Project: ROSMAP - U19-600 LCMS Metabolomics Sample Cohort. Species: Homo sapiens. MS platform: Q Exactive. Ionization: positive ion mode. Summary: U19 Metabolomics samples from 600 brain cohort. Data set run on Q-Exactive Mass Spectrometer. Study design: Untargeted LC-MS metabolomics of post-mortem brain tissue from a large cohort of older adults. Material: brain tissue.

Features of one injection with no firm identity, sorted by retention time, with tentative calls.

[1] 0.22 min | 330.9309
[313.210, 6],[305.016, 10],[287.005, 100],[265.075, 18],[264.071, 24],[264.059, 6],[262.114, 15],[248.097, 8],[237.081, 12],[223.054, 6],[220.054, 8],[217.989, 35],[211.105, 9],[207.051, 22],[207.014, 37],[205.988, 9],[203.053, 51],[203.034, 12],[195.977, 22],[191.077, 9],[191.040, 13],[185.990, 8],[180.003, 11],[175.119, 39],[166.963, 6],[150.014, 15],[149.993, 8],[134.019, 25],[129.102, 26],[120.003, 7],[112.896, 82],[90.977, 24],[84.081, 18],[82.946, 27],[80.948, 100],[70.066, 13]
By mass alone: 129.102 C6H13N2O+, 84.081 C5H10N+. No formula scored well. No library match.

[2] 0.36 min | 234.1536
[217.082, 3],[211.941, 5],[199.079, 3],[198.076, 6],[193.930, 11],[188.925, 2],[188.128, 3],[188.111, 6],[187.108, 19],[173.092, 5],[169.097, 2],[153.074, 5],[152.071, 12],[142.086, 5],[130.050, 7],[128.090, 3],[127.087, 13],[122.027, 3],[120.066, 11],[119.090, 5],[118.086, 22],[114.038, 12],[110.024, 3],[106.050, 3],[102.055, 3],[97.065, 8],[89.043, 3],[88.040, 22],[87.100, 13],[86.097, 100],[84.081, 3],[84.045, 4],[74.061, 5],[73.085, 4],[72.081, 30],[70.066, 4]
Ion C10H21N2O4+, likely [M+H]+ of C10H20N2O4; structure open. What was isolated is the M+1 isotope of that ion. Estimated probability 0.80.

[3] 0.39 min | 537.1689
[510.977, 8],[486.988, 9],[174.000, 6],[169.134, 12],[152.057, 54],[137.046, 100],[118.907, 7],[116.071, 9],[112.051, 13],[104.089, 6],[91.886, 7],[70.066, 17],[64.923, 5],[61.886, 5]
Tentative composition C20H25N8O10+. This scan alone may not settle the call. Estimated probability 0.74.
Chance of each structure for C10H12N4O5 [2M+H]+: 0.17 Inosine, O=c1nc[nH]c2c1ncn2C1OC(CO)C(O)C1O | 0.83 none of these

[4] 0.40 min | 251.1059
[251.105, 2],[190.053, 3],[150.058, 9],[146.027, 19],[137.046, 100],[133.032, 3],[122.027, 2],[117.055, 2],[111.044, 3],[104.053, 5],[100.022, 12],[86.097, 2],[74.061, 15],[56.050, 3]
Tentative composition C9H19N2O4S+.

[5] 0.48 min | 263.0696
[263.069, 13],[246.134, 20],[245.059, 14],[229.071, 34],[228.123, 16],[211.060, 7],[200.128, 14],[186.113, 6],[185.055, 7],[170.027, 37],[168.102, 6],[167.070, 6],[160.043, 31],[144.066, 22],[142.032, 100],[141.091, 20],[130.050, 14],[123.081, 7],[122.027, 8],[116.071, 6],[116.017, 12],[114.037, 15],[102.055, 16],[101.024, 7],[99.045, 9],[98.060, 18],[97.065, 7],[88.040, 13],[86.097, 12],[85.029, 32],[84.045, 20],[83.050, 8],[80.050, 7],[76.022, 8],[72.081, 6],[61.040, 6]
Mass differences fit H2O to 245.059. Tentative composition C9H15N2O5S+. This scan alone may not settle the call. Estimated probability 0.70.

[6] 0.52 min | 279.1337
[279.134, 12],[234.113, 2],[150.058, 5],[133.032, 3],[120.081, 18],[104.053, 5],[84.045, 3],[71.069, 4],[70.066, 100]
[M+H]+ of C14H18N2O4; a weak lead is prolyltyrosine, O=C(O)C(Cc1ccc(O)cc1)NC(=O)C1CCCN1 or something close to it. Estimated probability 0.66.
Chance of each structure for C14H18N2O4 [M+H]+: 0.66 prolyltyrosine, O=C(O)C(Cc1ccc(O)cc1)NC(=O)C1CCCN1 | 0.34 none of these

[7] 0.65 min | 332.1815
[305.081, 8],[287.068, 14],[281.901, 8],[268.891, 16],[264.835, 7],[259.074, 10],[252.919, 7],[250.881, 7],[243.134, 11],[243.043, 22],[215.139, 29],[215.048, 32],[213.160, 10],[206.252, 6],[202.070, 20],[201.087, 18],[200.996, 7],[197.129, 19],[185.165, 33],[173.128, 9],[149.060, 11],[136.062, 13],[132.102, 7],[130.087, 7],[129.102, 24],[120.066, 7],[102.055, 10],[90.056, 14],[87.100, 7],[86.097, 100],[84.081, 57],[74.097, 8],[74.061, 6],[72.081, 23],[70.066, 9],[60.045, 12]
Mass differences fit C8H13NO5 to 129.102. Tentative composition C14H26N3O6+. Estimated probability 0.55.
Chance of each structure for C14H25N3O6 [M+H]+: 0.07 Ile-Glu-Ala, CCC(C)C(N)C(=O)NC(CCC(=O)O)C(=O)NC(C)C(=O)O | 0.06 Glu-Ile-Ala, CCC(C)C(NC(=O)C(N)CCC(=O)O)C(=O)NC(C)C(=O)O | 0.87 none of these

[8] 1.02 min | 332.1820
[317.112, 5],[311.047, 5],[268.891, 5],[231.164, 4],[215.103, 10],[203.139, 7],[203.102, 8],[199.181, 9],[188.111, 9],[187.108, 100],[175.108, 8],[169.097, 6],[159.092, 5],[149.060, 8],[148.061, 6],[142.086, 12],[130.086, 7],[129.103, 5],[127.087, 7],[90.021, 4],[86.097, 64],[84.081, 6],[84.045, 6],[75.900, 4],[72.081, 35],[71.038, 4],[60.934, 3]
[M+H]+ of C14H25N3O6; a weak lead is Asp-Val-Val, CC(C)C(NC(=O)C(NC(=O)C(N)CC(=O)O)C(C)C)C(=O)O or something close to it. Likely class: Polypeptides. Estimated probability 0.60.
Chance of each structure for C14H25N3O6 [M+H]+: 0.60 Asp-Val-Val, CC(C)C(NC(=O)C(NC(=O)C(N)CC(=O)O)C(C)C)C(=O)O | 0.40 none of these

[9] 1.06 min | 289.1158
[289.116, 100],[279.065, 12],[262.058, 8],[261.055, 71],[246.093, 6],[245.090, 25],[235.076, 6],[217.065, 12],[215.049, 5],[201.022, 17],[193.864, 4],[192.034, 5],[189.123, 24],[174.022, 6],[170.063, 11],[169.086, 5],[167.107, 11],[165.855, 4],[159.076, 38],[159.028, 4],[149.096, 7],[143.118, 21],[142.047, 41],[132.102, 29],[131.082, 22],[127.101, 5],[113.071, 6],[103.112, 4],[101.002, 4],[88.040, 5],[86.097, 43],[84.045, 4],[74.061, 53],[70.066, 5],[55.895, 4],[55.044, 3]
Ion formula C13H18N2NaO4+; adduct and structure open. Another ion of the same compound would help confirm this. Estimated probability 0.98.

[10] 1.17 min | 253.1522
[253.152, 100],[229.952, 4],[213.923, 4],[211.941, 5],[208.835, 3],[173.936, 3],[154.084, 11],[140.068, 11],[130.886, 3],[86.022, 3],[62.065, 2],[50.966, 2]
Ion formula C11H22N2NaO3+; adduct and structure open. Another ion of the same compound would help confirm this.

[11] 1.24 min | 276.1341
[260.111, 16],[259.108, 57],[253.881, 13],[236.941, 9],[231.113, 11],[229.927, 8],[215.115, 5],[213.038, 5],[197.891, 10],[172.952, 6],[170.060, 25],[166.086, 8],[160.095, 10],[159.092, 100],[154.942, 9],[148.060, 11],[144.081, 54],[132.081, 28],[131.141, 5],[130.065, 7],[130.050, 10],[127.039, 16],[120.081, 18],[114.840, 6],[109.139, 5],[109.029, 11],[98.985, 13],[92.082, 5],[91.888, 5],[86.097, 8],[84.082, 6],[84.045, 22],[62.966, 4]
Mass differences fit NH3 to 259.108, CH3NO to 231.113. Likely tryptophylalanine, CC(NC(=O)C(N)Cc1c[nH]c2ccccc12)C(=O)O or a close isomer (C14H17N3O3, [M+H]+). Estimated probability 0.71.
Chance of each structure for C14H17N3O3 [M+H]+: 0.71 tryptophylalanine, CC(NC(=O)C(N)Cc1c[nH]c2ccccc12)C(=O)O | 0.29 none of these

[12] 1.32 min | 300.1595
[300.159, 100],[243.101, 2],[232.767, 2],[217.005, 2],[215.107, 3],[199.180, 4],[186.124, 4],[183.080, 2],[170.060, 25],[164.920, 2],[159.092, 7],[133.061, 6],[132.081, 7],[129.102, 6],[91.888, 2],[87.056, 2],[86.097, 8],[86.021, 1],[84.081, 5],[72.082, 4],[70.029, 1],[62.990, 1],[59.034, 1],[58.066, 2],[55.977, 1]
Ion C18H22NO3+, likely [M+H]+ of C18H21NO3; structure open. Estimated probability 0.81.

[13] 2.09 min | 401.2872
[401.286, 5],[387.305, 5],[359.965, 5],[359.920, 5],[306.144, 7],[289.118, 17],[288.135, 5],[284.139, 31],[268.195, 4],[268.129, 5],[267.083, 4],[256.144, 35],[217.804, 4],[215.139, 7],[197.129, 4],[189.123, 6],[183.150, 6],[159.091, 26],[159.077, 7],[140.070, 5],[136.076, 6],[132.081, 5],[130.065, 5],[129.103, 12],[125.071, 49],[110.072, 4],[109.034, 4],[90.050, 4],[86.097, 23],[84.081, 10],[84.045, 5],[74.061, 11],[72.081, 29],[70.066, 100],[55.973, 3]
Tentative composition C18H37N6O4+. This spectrum alone may not be enough to confirm it. Estimated probability 0.59.
Chance of each structure for C18H36N6O4 [M+H]+: 0.07 leucylleucylarginine, CC(C)CC(N)C(=O)NC(CC(C)C)C(=O)NC(CCCN=C(N)N)C(=O)O | 0.03 leucylisoleucylarginine, CCC(C)C(NC(=O)C(N)CC(C)C)C(=O)NC(CCCN=C(N)N)C(=O)O | 0.90 none of these

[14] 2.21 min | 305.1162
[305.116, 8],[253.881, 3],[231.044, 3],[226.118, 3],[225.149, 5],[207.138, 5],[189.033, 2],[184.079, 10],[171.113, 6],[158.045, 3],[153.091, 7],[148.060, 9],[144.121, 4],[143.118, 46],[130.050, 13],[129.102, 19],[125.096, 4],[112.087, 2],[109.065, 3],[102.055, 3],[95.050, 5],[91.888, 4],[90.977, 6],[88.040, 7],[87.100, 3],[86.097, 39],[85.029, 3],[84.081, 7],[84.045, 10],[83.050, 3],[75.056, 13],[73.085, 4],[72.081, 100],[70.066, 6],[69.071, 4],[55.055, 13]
By mass alone: 143.118 C7H15N2O+, 130.050 C5H8NO3+, 129.102 C6H13N2O+, 86.097 C5H12N+, 84.045 C4H6NO+. No formula scored well. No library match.

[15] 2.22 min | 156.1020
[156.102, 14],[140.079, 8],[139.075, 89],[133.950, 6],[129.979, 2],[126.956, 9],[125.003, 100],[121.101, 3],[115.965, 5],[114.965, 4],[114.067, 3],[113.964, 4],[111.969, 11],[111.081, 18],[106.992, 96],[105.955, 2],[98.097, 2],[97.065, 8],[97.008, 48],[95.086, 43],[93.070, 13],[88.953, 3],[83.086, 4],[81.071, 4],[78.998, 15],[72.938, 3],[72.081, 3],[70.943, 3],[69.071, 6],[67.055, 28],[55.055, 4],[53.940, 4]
Mass differences fit NH3 to 139.075, CH3NO to 111.081. Ion formula C8H14NO2+; adduct and structure open. Some main peaks are unassigned, so the spectrum may be mixed.

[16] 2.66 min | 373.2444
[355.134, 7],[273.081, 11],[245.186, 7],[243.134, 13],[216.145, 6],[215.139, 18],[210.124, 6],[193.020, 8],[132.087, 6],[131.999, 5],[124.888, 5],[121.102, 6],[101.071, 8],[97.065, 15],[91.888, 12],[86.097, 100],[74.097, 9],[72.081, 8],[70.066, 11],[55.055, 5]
[M+H]+ of C17H32N4O5; a weak lead is Gln-Leu-Ile, CCC(C)C(NC(=O)C(CC(C)C)NC(=O)C(N)CCC(N)=O)C(=O)O or something close to it. This scan alone may not settle the call. Estimated probability 0.51.
